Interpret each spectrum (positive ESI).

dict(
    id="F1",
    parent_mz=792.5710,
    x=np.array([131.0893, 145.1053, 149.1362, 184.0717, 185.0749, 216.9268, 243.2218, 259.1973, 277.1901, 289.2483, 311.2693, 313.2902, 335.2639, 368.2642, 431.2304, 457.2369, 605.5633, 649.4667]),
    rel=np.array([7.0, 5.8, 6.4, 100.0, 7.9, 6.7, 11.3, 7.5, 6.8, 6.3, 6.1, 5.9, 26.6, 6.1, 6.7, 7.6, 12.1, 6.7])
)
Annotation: Tentatively the lipid PC O-38:7 (C46H80NO7P, [M+H]+). What was isolated is the M+2 isotope of that ion. Confidence 0.54. Eluted at 599 s.

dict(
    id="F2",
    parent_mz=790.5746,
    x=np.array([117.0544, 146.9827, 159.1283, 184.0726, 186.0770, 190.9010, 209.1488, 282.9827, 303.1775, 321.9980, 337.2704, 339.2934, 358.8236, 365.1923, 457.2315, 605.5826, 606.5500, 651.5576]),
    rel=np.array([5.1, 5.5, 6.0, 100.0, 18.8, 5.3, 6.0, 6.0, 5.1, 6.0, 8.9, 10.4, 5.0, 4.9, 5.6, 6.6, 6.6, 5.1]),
    ion=["C5H9O3+", "C4H4O4P+", "", "C5H15NO4P+", "", "", "", "", "", "", "", "", "", "", "C23H38O7P+", "C40H77O3+", "", ""]
)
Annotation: Likely the lipid PC O-38:7 (C46H80NO7P, [M+H]+). Confidence 0.80. Eluted at 600 s.

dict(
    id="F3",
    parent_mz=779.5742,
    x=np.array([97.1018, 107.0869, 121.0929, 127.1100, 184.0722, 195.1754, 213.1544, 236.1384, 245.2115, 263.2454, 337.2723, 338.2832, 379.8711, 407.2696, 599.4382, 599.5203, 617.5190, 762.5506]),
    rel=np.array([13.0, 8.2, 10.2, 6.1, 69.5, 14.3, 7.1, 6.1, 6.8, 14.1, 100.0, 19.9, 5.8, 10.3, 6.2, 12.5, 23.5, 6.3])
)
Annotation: Precursor loses C6H10O5 to 617.5190. Eluted at 609 s.

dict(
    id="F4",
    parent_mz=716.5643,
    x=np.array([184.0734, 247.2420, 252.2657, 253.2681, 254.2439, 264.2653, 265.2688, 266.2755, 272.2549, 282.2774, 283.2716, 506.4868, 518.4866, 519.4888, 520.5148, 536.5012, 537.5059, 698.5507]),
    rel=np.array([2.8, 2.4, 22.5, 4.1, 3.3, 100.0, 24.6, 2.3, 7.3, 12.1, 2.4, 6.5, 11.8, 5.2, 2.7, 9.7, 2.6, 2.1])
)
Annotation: Composition C40H78NO9+; not identified further. A better scan would help confirm this. Much of the strong signal is not assigned to this ion. Eluted at 622 s.

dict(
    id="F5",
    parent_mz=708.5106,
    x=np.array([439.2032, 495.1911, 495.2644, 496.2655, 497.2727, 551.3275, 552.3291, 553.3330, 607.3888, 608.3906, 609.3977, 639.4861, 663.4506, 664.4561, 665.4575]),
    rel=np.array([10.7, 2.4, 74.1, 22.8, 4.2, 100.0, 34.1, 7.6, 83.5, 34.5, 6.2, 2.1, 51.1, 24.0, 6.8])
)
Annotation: Tentative formulas, best first: C44H71NO4P+ (score 0.11, explains 63%). Precursor loses C2H7N to 663.4506. Eluted at 707 s.

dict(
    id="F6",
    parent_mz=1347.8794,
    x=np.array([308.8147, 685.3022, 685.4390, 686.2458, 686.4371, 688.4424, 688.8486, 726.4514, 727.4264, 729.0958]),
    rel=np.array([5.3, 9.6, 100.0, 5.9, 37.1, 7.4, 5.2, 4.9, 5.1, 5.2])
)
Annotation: Ion formula probably C84H126NaO8P2+. Another ion of the same compound would help confirm this. Much of the strong signal is not assigned to this ion. Eluted at 708 s.

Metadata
Organism or sample type: Mus musculus
Acquired on: maXis
Background: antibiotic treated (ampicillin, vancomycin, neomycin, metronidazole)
Health: healthy
Treatment: gavage of Tyrosocholic acid
Method: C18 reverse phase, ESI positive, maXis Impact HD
Extract: methanol-water (7:3)
Material: stomach
Data set: Antibiotic Mice All Tissue
